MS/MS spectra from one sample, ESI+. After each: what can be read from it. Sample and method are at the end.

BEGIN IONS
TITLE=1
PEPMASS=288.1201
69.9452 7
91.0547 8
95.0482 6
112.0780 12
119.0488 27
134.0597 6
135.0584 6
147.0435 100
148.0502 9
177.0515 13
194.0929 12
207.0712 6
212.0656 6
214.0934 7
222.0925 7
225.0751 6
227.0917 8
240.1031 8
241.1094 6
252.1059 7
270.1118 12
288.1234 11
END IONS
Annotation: Tentatively Lycorine, OC1C=C2CCN3Cc4cc5c(cc4C(C1O)C23)OCO5 (C16H17NO4, [M+H]+). Retention time: 0.9 min.
Possible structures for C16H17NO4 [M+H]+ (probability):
  Lycorine, OC1C=C2CCN3Cc4cc5c(cc4C(C1O)C23)OCO5, p=58%
  none of these, p=42%
Peak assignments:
  91.0547: C7H7+
  95.0482: C6H7O+
  119.0488: C8H7O+
  134.0597: C8H8NO+
  147.0435: C9H7O2+
  222.0925: C15H12NO+ (loss of CH6O3)
  240.1031: C15H14NO2+ (loss of CH4O2)
  270.1118: C16H16NO3+ (loss of H2O)
  288.1234: precursor

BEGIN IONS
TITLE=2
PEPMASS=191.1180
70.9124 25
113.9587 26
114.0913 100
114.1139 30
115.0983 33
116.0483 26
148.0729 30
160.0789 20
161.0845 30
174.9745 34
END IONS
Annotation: Ion formula C11H15N2O+; adduct and structure open. A better scan would help confirm this. Retention time: 1.1 min.

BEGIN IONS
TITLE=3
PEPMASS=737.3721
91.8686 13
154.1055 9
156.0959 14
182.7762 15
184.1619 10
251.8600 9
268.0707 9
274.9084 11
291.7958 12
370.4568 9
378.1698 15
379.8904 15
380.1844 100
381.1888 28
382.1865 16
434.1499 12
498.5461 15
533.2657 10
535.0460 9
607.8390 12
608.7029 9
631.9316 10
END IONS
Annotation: Tentatively Nalbuphine, Oc1ccc2c3c1OC1C(O)CCC4(O)C(C2)N(CC2CCC2)CCC314 (C21H27NO4, [2M+Na]+). This ion alone may not settle the call. Retention time: 3.1 min.
Peak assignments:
  268.0707: C17H11NNaO+

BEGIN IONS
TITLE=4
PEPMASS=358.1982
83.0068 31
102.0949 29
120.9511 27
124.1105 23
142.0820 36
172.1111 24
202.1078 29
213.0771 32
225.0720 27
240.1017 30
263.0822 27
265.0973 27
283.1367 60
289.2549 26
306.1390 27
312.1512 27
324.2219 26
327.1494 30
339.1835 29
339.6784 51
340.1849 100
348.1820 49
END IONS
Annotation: Ion formula probably C21H28NO4+. Some main peaks are unassigned, so the spectrum may be mixed. Retention time: 3.2 min.

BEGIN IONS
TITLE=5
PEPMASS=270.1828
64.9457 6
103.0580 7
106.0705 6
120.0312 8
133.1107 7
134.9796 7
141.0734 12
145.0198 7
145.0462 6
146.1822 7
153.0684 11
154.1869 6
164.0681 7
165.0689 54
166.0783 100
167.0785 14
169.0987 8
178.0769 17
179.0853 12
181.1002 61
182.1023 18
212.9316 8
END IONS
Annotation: Ion formula C16H25NNaO+; adduct and structure open. This ion alone may not settle the call. Some main peaks are unassigned, so the spectrum may be mixed. Retention time: 3.5 min.

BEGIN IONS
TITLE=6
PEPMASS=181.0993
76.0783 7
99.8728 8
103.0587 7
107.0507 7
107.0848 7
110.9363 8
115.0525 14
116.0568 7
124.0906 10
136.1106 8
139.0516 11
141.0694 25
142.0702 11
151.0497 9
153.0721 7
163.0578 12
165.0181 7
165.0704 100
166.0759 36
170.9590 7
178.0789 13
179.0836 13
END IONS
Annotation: Ion formula probably C14H13+. Retention time: 3.5 min.
Peak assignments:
  115.0525: C9H7+ (loss of C5H6)
  141.0694: C11H9+ (loss of C3H4)
  165.0704: C13H9+ (loss of CH4)

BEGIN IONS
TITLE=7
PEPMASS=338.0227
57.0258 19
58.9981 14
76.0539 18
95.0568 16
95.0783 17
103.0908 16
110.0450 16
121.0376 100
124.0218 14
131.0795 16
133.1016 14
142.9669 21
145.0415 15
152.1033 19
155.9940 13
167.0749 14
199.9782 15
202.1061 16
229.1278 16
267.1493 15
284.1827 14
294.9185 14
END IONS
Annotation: [M+H]+ of C13H11N3O4S2; a weak lead is tenoxicam, CN1C(C(=O)Nc2ccccn2)=C(O)c2sccc2S1(=O)=O or something close to it. Retention time: 3.7 min.

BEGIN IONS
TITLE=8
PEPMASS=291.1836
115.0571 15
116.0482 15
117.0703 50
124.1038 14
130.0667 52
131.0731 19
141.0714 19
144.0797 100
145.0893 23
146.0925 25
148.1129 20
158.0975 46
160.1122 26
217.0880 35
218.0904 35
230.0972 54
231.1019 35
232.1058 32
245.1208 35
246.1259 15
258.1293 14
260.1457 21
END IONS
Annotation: Likely CN1CCc2ccccc2Cc2[nH]c3ccccc3c2CC1 or a close isomer (C20H22N2, [M+H]+). Likely class: Indoles and derivatives. Retention time: 3.7 min.
Possible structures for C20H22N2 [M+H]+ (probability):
  CN1CCc2ccccc2Cc2[nH]c3ccccc3c2CC1, p=43%
  CN1CCc2ccccc2Cc2c([nH]c3ccccc23)CC1, p=9%
  CN1CCc2ccccc2Cc2c[nH]c3cccc(c23)CC1, p=5%
  none of these, p=43%
Peak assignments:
  116.0482: C8H6N+
  117.0703: C9H9+
  144.0797: C10H10N+
  148.1129: C10H14N+
  158.0975: C11H12N+
  160.1122: C11H14N+
  260.1457: C19H18N+ (loss of CH5N)

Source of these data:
Instrument: maXis
Sample: extract: methanol; run type: standard; dose: 10 µM
Study: NIH Pharmacologically Active Library
